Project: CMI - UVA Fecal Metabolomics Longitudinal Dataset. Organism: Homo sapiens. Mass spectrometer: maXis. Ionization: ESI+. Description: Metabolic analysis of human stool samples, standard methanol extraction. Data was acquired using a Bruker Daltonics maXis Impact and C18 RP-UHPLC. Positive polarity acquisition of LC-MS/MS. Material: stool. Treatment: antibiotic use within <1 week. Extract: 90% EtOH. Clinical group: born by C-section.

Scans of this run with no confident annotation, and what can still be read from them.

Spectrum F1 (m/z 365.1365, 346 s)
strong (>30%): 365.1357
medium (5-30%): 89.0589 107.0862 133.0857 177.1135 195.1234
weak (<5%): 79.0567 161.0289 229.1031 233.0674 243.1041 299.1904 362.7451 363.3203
Tentative composition C20H22NaO5+. Another ion of the same compound would help confirm this.

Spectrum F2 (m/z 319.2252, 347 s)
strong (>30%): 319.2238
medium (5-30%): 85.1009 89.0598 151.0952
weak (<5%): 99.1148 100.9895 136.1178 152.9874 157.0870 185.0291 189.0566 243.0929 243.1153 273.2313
Ion formula C18H32NaO3+; adduct and structure open. Another ion of the same compound would help confirm this.

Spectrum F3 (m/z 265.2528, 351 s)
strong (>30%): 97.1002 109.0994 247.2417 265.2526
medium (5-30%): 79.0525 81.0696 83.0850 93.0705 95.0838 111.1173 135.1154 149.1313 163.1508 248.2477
Precursor loses H2O to 247.2417. Ion formula C18H33O+; adduct and structure open. This scan alone may not settle the call.

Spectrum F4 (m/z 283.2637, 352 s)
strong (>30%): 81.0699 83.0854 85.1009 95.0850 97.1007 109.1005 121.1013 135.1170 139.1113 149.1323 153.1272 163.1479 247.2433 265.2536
Precursor loses H2O to 265.2536, 2 H2O to 247.2433. Ion formula C18H35O2+; adduct and structure open.

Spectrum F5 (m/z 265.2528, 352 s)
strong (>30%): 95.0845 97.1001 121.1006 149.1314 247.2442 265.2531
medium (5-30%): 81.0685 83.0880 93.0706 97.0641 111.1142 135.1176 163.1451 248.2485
Ion formula C18H33O+; adduct and structure open. This scan alone may not settle the call.

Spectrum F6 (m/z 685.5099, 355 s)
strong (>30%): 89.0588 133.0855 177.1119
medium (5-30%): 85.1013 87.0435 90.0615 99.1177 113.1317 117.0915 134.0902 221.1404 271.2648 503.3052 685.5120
Tentatively CCCCCCCCCCCCCOCCOCCOCCOCCOCCOCCOCCOCCOCCOCCOCCO or a related isomer (C35H72O12, [M+H]+). Likely class: Organooxygen compounds.
Chance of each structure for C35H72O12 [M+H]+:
CCCCCCCCCCCCCOCCOCCOCCOCCOCCOCCOCCOCCOCCOCCOCCO (0.37)
CC(C)CCCCCCCCCCOCCOCCOCCOCCOCCOCCOCCOCCOCCOCCOCCO (0.04)
not listed (0.59)

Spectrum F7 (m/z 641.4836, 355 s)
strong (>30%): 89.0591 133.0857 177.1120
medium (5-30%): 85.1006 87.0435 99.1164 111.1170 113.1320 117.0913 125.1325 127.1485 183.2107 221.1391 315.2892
Tentatively C13-Alcohol-10-ethoxylate, CCCCCCCCCCCCCOCCOCCOCCOCCOCCOCCOCCOCCOCCOCCO or a related isomer (C33H68O11, [M+H]+). Likely class: Organooxygen compounds.
Chance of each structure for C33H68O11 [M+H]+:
C13-Alcohol-10-ethoxylate, CCCCCCCCCCCCCOCCOCCOCCOCCOCCOCCOCCOCCOCCOCCO (0.34)
CC(C)CCCCCCCCCCOCCOCCOCCOCCOCCOCCOCCOCCOCCOCCO (0.03)
not listed (0.63)

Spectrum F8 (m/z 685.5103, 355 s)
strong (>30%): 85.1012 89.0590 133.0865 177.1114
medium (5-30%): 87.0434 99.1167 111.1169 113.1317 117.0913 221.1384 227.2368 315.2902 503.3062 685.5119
Likely formula C35H72O12 ([M+H]+, ion C35H73O12+). Likely class: Organooxygen compounds.
Chance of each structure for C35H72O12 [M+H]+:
CCCCCCCCCCCCCOCCOCCOCCOCCOCCOCCOCCOCCOCCOCCOCCO (0.42)
CC(C)CCCCCCCCCCOCCOCCOCCOCCOCCOCCOCCOCCOCCOCCOCCO (0.05)
not listed (0.53)

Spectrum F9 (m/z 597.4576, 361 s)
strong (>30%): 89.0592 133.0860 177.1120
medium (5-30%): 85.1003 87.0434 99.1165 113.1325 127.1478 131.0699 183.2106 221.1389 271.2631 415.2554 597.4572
Fragments: 177.1120 C8H17O4+, 133.0860 C6H13O3+, 89.0592 C4H9O2+. Likely formula C31H64O10 ([M+H]+, ion C31H65O10+). Likely class: Organooxygen compounds.
Chance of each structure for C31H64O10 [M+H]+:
CCCCCCCCCCCCCOCCOCCOCCOCCOCCOCCOCCOCCOCCO (0.35)
CCCCCCCCCCC(C)COCCOCCOCCOCCOCCOCCOCCOCCOCCO (0.04)
CC(C)CCCCCCCCCCOCCOCCOCCOCCOCCOCCOCCOCCOCCO (0.04)
CCCCCCCC(CCCCC)OCCOCCOCCOCCOCCOCCOCCOCCOCCO (0.03)
not listed (0.54)

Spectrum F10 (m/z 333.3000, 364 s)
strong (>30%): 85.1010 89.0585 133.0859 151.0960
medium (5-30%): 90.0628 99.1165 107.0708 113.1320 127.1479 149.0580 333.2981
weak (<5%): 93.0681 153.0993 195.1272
Fragments: 151.0960 C6H15O4+, 127.1479 C9H19+, 113.1320 C8H17+, 107.0708 C4H11O3+, 99.1165 C7H15+, 85.1010 C6H13+. Tentatively 2-[2-(2-tridecoxyethoxy)ethoxy]ethanol, CCCCCCCCCCCCCOCCOCCOCCO or a related isomer (C19H40O4, [M+H]+). Likely class: Organooxygen compounds.
Chance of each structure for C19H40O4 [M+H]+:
2-[2-(2-tridecoxyethoxy)ethoxy]ethanol, CCCCCCCCCCCCCOCCOCCOCCO (0.60)
2-[2-[2-(11-methyldodecoxy)ethoxy]ethoxy]ethanol, CC(C)CCCCCCCCCCOCCOCCOCCO (0.04)
not listed (0.36)

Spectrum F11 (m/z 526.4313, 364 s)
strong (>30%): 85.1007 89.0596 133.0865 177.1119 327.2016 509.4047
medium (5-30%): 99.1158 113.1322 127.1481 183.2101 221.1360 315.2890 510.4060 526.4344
Precursor loses NH3 to 509.4047. Fragments: 509.4047 C27H57O8+, 327.2016 C14H31O8+, 85.1007 C6H13+. Likely formula C27H56O8 ([M+NH4]+, ion C27H60NO8+). Likely class: Organooxygen compounds.
Chance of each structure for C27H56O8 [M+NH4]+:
CCCCCCCCCCCCCOCCOCCOCCOCCOCCOCCOCCO (0.23)
CC(C)CCCCCCCCCCOCCOCCOCCOCCOCCOCCOCCO (0.16)
not listed (0.61)

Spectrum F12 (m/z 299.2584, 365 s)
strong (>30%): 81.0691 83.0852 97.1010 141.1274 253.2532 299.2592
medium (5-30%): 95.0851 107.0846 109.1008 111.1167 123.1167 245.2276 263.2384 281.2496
Precursor loses CH2O2 to 253.2532, 3 H2O to 245.2276. Peaks explained: 253.2532 C17H33O+, 141.1274 C9H17O+, 81.0691 C6H9+. Likely formula C18H34O3 ([M+H]+, ion C18H35O3+). Likely class: Fatty Acyls.
Chance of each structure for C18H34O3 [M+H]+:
10-Oxooctadecanoic acid, CCCCCCCCC(=O)CCCCCCCCC(=O)O (0.26)
FA 18:1+1O, CCCCCCCCC1OC1CCCCCCCC(=O)O (0.05)
not listed (0.69)

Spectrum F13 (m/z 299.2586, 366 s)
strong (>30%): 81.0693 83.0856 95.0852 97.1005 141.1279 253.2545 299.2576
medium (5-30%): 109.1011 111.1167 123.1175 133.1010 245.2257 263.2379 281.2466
Precursor loses H2O to 281.2466, 2 H2O to 263.2379, 3 H2O to 245.2257. Likely formula C18H34O3 ([M+H]+, ion C18H35O3+). Likely class: Fatty Acyls.
Chance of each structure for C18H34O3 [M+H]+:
10-Oxooctadecanoic acid, CCCCCCCCC(=O)CCCCCCCCC(=O)O (0.26)
FA 18:1+1O, CCCCCCCCC1OC1CCCCCCCC(=O)O (0.05)
not listed (0.69)

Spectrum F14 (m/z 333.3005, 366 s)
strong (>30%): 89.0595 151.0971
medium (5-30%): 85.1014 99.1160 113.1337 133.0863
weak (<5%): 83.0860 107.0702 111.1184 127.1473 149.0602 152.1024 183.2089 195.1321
Fragments: 151.0971 C6H15O4+, 127.1473 C9H19+, 107.0702 C4H11O3+, 99.1160 C7H15+, 85.1014 C6H13+. Tentatively 2-[2-(2-tridecoxyethoxy)ethoxy]ethanol, CCCCCCCCCCCCCOCCOCCOCCO or a related isomer (C19H40O4, [M+H]+). Likely class: Organooxygen compounds.
Chance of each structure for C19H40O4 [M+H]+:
2-[2-(2-tridecoxyethoxy)ethoxy]ethanol, CCCCCCCCCCCCCOCCOCCOCCO (0.60)
2-[2-[2-(11-methyldodecoxy)ethoxy]ethoxy]ethanol, CC(C)CCCCCCCCCCOCCOCCOCCO (0.04)
not listed (0.36)

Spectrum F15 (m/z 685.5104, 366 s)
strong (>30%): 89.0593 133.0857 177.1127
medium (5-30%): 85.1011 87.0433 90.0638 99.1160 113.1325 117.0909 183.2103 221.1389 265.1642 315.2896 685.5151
Tentatively CCCCCCCCCCCCCOCCOCCOCCOCCOCCOCCOCCOCCOCCOCCOCCO or a related isomer (C35H72O12, [M+H]+). Likely class: Organooxygen compounds.
Chance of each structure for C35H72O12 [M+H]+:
CCCCCCCCCCCCCOCCOCCOCCOCCOCCOCCOCCOCCOCCOCCOCCO (0.37)
CC(C)CCCCCCCCCCOCCOCCOCCOCCOCCOCCOCCOCCOCCOCCOCCO (0.04)
not listed (0.59)

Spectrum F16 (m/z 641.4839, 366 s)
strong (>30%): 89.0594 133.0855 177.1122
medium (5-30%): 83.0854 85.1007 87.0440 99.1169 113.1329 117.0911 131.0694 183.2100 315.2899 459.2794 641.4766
Tentatively C13-Alcohol-10-ethoxylate, CCCCCCCCCCCCCOCCOCCOCCOCCOCCOCCOCCOCCOCCOCCO or a related isomer (C33H68O11, [M+H]+). Likely class: Organooxygen compounds.
Chance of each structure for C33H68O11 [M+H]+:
C13-Alcohol-10-ethoxylate, CCCCCCCCCCCCCOCCOCCOCCOCCOCCOCCOCCOCCOCCOCCO (0.34)
CC(C)CCCCCCCCCCOCCOCCOCCOCCOCCOCCOCCOCCOCCOCCO (0.03)
not listed (0.63)

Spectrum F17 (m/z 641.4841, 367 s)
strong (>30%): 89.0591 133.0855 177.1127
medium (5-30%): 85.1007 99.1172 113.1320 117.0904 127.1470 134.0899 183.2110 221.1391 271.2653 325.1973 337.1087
Tentatively C13-Alcohol-10-ethoxylate, CCCCCCCCCCCCCOCCOCCOCCOCCOCCOCCOCCOCCOCCOCCO or a related isomer (C33H68O11, [M+H]+). Likely class: Organooxygen compounds.
Chance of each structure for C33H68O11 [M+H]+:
C13-Alcohol-10-ethoxylate, CCCCCCCCCCCCCOCCOCCOCCOCCOCCOCCOCCOCCOCCOCCO (0.34)
CC(C)CCCCCCCCCCOCCOCCOCCOCCOCCOCCOCCOCCOCCOCCO (0.03)
not listed (0.63)

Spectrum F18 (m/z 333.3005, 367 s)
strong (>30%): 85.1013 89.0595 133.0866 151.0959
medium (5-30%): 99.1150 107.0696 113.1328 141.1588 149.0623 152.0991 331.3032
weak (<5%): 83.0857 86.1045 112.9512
Assigned ions: 151.0959 C6H15O4+, 113.1328 C8H17+, 107.0696 C4H11O3+, 85.1013 C6H13+. Tentatively 2-[2-(2-tridecoxyethoxy)ethoxy]ethanol, CCCCCCCCCCCCCOCCOCCOCCO or a related isomer (C19H40O4, [M+H]+). Likely class: Organooxygen compounds.
Chance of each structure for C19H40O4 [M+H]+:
2-[2-(2-tridecoxyethoxy)ethoxy]ethanol, CCCCCCCCCCCCCOCCOCCOCCO (0.60)
2-[2-[2-(11-methyldodecoxy)ethoxy]ethoxy]ethanol, CC(C)CCCCCCCCCCOCCOCCOCCO (0.04)
not listed (0.36)

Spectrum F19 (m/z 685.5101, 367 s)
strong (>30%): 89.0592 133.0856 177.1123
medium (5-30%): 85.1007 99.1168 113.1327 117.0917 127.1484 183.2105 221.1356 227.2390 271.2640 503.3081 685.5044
Assigned ions: 177.1123 C8H17O4+, 133.0856 C6H13O3+, 89.0592 C4H9O2+. Tentatively CCCCCCCCCCCCCOCCOCCOCCOCCOCCOCCOCCOCCOCCOCCOCCO or a related isomer (C35H72O12, [M+H]+). Likely class: Organooxygen compounds.
Chance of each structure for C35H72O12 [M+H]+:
CCCCCCCCCCCCCOCCOCCOCCOCCOCCOCCOCCOCCOCCOCCOCCO (0.37)
CC(C)CCCCCCCCCCOCCOCCOCCOCCOCCOCCOCCOCCOCCOCCOCCO (0.04)
not listed (0.59)

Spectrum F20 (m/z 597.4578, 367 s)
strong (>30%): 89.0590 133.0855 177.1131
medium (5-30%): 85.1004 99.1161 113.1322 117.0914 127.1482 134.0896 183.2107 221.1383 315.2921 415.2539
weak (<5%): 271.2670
Likely formula C31H64O10 ([M+H]+, ion C31H65O10+). Likely class: Organooxygen compounds.
Chance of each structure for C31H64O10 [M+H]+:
CCCCCCCCCCCCCOCCOCCOCCOCCOCCOCCOCCOCCOCCO (0.35)
CCCCCCCCCCC(C)COCCOCCOCCOCCOCCOCCOCCOCCOCCO (0.04)
CC(C)CCCCCCCCCCOCCOCCOCCOCCOCCOCCOCCOCCOCCO (0.04)
CCCCCCCC(CCCCC)OCCOCCOCCOCCOCCOCCOCCOCCOCCO (0.03)
not listed (0.54)

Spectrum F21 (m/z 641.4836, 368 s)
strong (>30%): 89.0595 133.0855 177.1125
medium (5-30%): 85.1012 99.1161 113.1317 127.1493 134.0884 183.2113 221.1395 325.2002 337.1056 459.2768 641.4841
Tentatively C13-Alcohol-10-ethoxylate, CCCCCCCCCCCCCOCCOCCOCCOCCOCCOCCOCCOCCOCCOCCO or a related isomer (C33H68O11, [M+H]+). Likely class: Organooxygen compounds.
Chance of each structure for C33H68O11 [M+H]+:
C13-Alcohol-10-ethoxylate, CCCCCCCCCCCCCOCCOCCOCCOCCOCCOCCOCCOCCOCCOCCO (0.34)
CC(C)CCCCCCCCCCOCCOCCOCCOCCOCCOCCOCCOCCOCCOCCO (0.03)
not listed (0.63)

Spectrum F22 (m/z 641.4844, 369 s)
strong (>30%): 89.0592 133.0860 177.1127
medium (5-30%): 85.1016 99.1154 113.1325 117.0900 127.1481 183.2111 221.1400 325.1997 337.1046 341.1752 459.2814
Peaks explained: 177.1127 C8H17O4+, 133.0860 C6H13O3+, 89.0592 C4H9O2+, 85.1016 C6H13+. Tentatively C13-Alcohol-10-ethoxylate, CCCCCCCCCCCCCOCCOCCOCCOCCOCCOCCOCCOCCOCCOCCO or a related isomer (C33H68O11, [M+H]+). Likely class: Organooxygen compounds.
Chance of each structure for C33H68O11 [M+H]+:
C13-Alcohol-10-ethoxylate, CCCCCCCCCCCCCOCCOCCOCCOCCOCCOCCOCCOCCOCCOCCO (0.34)
CC(C)CCCCCCCCCCOCCOCCOCCOCCOCCOCCOCCOCCOCCOCCO (0.03)
not listed (0.63)

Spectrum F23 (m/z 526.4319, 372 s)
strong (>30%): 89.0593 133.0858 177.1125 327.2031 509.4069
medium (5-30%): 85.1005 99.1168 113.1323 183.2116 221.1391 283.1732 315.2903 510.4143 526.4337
Likely formula C27H56O8 ([M+NH4]+, ion C27H60NO8+). Likely class: Organooxygen compounds.
Chance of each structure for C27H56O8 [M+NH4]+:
CCCCCCCCCCCCCOCCOCCOCCOCCOCCOCCOCCO (0.23)
CC(C)CCCCCCCCCCOCCOCCOCCOCCOCCOCCOCCO (0.16)
not listed (0.61)

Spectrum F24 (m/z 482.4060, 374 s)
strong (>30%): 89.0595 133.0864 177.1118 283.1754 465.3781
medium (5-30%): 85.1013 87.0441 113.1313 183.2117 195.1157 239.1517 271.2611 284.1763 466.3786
Precursor loses NH3 to 465.3781. Fragments: 465.3781 C25H53O7+, 283.1754 C12H27O7+, 87.0441 C4H7O2+, 85.1013 C6H13+. Likely formula C25H52O7 ([M+NH4]+, ion C25H56NO7+). Likely class: Organooxygen compounds.
Chance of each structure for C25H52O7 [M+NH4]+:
CCCCCCCCCCCCCOCCOCCOCCOCCOCCOCCO (0.33)
CC(C)CCCCCCCCCCOCCOCCOCCOCCOCCOCCO (0.15)
not listed (0.52)

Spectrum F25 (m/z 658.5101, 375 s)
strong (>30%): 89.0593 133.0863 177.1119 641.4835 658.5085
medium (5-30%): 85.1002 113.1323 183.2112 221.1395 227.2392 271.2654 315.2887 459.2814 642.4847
Precursor loses NH3 to 641.4835. Main product ions: 177.1119 C8H17O4+, 133.0863 C6H13O3+, 89.0593 C4H9O2+. Tentatively C13-Alcohol-10-ethoxylate, CCCCCCCCCCCCCOCCOCCOCCOCCOCCOCCOCCOCCOCCOCCO or a related isomer (C33H68O11, [M+NH4]+). Likely class: Organooxygen compounds.
Chance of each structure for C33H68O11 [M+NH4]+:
C13-Alcohol-10-ethoxylate, CCCCCCCCCCCCCOCCOCCOCCOCCOCCOCCOCCOCCOCCOCCO (0.40)
CC(C)CCCCCCCCCCOCCOCCOCCOCCOCCOCCOCCOCCOCCOCCO (0.07)
not listed (0.53)

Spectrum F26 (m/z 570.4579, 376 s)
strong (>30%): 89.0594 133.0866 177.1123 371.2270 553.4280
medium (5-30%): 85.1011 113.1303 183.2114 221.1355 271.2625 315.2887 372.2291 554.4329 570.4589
Likely formula C29H60O9 ([M+NH4]+, ion C29H64NO9+). Likely class: Organooxygen compounds.
Chance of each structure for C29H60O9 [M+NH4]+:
CCCCCCCCCCCC(C)OCCOCCOCCOCCOCCOCCOCCOCCO (0.26)
CCCCCCCCCCCCCOCCOCCOCCOCCOCCOCCOCCOCCO (0.14)
CCCCCCCCCCC(CC)OCCOCCOCCOCCOCCOCCOCCOCCO (in silico) (0.04)
CCCCCCC(CCCCCC)OCCOCCOCCOCCOCCOCCOCCOCCO (in silico) (0.03)
not listed (0.53)

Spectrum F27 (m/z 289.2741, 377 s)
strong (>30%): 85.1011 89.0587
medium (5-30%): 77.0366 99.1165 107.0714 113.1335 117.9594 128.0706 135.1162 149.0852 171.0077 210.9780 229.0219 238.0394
Likely formula C17H36O3 ([M+H]+, ion C17H37O3+).
Chance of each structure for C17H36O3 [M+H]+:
2-(2-tridecoxyethoxy)ethanol, CCCCCCCCCCCCCOCCOCCO (0.34)
1-[2-(2-hexoxyethoxy)ethoxy]heptane, CCCCCCCOCCOCCOCCCCCC (0.04)
not listed (0.62)

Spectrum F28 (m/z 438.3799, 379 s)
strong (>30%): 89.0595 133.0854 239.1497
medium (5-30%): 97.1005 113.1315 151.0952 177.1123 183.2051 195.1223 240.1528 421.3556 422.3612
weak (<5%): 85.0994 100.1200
Likely formula C23H48O6 ([M+NH4]+, ion C23H52NO6+). Likely class: Organooxygen compounds.
Chance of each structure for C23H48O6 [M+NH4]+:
2-[2-[2-[2-(2-tridecoxyethoxy)ethoxy]ethoxy]ethoxy]ethanol, CCCCCCCCCCCCCOCCOCCOCCOCCOCCO (0.30)
not listed (0.70)

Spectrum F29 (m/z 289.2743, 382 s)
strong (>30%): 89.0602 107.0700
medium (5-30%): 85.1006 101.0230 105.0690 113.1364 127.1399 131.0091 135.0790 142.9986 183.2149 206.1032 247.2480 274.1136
Tentative composition C17H37O3+. This scan alone may not settle the call.
